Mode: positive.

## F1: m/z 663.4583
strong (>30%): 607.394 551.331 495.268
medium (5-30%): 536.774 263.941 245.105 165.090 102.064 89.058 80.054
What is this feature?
Ion C42H64O4P+, likely [M+H]+ of C42H63O4P; structure open. Likely class: Organic phosphoric acids and derivatives. Elutes at 15.4 min.
Peak formulas, by exact mass: m/z 607.394 C38H56O4P+; m/z 551.331 C34H48O4P+; m/z 495.268 C30H40O4P+
Ranked candidates for C42H63O4P [M+H]+: 42% Tris(2,4-di-tert-butylphenyl)phosphate, CC(C)(C)c1ccc(OP(=O)(Oc2ccc(C(C)(C)C)cc2C(C)(C)C)Oc2ccc(C(C)(C)C)cc2C(C)(C)C)c(C(C)(C)C)c1; 4% tris(2,5-ditert-butylphenyl) phosphate, CC(C)(C)c1ccc(C(C)(C)C)c(OP(=O)(Oc2cc(C(C)(C)C)ccc2C(C)(C)C)Oc2cc(C(C)(C)C)ccc2C(C)(C)C)c1; 54% none of these

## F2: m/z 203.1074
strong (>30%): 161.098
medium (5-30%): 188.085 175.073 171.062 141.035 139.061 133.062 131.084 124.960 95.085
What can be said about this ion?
Ion C13H15O2+, likely [M+H]+ of C13H14O2; structure open. Elutes at 15.2 min.
Peak formulas, by exact mass: m/z 161.098 C11H13O+; m/z 95.085 C7H11+
Ranked candidates for C13H14O2 [M+H]+: 19% octadecanoyl-[ACP], C=C(C)C1Cc2cc(C(C)=O)ccc2O1; 7% CC(=O)c1ccc2c(c1)C=CC(C)(C)O2; 74% none of these

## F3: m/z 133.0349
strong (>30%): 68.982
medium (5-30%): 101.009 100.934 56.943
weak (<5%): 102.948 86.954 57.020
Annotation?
Likely magnesium adduct ion: MgC3H9O4+. Elutes at 15.2 min.

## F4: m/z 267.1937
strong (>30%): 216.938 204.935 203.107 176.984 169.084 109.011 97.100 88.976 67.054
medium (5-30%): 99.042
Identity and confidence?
No annotation. Elutes at 15.2 min.

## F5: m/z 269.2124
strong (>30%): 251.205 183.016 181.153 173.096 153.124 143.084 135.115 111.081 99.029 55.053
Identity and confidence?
Best ion formula, uncertain: C16H29O3+. Some main peaks are unassigned, so the spectrum may be mixed. Elutes at 15.1 min.

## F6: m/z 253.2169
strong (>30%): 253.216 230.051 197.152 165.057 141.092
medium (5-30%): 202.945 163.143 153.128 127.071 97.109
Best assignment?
Best ion formula, uncertain: C16H29O2+. Some main peaks are unassigned, so the spectrum may be mixed. Elutes at 15.2 min.

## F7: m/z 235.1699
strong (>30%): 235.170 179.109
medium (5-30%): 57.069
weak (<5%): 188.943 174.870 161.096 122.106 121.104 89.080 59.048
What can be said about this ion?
The ion is C15H23O2+. A better scan would help confirm this. Elutes at 15.3 min.

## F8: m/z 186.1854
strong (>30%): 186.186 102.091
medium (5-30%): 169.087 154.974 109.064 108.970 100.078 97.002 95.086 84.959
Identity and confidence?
Ion C11H24NO+, likely [M+H]+ of C11H23NO; structure open. Elutes at 15.3 min.

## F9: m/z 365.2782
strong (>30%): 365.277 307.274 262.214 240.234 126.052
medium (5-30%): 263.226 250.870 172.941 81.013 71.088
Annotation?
[M+Na]+ of C19H38N2O3; probably Lauramidopropyl betaine, CCCCCCCCCCCC(=O)NCCC[N+](C)(C)CC(=O)[O-] or a near isomer. Likely class: Carboxylic acids and derivatives. Elutes at 15.1 min.
Peak formulas, by exact mass: m/z 365.277 precursor; m/z 262.214 C15H29NNaO+; m/z 240.234 C15H30NO+; m/z 126.052 C4H9NNaO2+
Ranked candidates for C19H38N2O3 [M+Na]+: 90% Lauramidopropyl betaine, CCCCCCCCCCCC(=O)NCCC[N+](C)(C)CC(=O)[O-]; 10% none of these

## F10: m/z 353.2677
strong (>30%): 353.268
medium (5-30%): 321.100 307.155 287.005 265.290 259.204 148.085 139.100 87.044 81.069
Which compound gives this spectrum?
The ion is C19H38NaO4+. This ion alone may not settle the call. Elutes at 15.3 min.

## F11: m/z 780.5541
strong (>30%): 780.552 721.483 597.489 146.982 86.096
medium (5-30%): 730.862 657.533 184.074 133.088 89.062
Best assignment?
Probably PC 34:2, C42H80NO8P, as [M+Na]+. Elutes at 15.3 min.
Peak formulas, by exact mass: m/z 780.552 precursor; m/z 721.483 C39H71NaO8P+; m/z 146.982 C2H5NaO4P+; m/z 86.096 C5H12N+

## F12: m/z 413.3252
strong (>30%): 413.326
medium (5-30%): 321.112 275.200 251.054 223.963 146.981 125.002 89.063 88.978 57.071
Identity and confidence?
Best ion formula, uncertain: C22H46NaO5+. This ion alone may not settle the call. Elutes at 15.4 min.

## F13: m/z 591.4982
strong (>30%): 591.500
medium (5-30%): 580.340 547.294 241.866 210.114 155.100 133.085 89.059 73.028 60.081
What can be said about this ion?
No confident match or formula. Elutes at 15.3 min.

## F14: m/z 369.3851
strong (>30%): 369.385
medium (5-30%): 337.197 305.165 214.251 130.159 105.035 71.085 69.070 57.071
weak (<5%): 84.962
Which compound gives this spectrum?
Best ion formula, uncertain: C23H49N2O+. Elutes at 15.4 min.
Peak formulas, by exact mass: m/z 369.385 precursor; m/z 130.159 C8H20N+; m/z 71.085 C5H11+; m/z 69.070 C5H9+; m/z 57.071 C4H9+

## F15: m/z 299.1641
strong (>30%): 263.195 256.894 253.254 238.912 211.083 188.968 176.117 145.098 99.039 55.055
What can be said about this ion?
The ion is C17H24NaO3+. This ion alone may not settle the call. Some main peaks are unassigned, so the spectrum may be mixed. Elutes at 15.1 min.

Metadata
Organism or sample type: Mus musculus
Instrument: 6545 Q-TOF LC/MS
Treatment: LPS ARDS plus IL10 engineered EVs
Latitude and longitude as deposited: 40.00 N, 83.02 W
Material: bronchoalveolar lavage fluid
Health: ARDS model
Extract: chloroform-methanol-water (1:3:1)
Dataset: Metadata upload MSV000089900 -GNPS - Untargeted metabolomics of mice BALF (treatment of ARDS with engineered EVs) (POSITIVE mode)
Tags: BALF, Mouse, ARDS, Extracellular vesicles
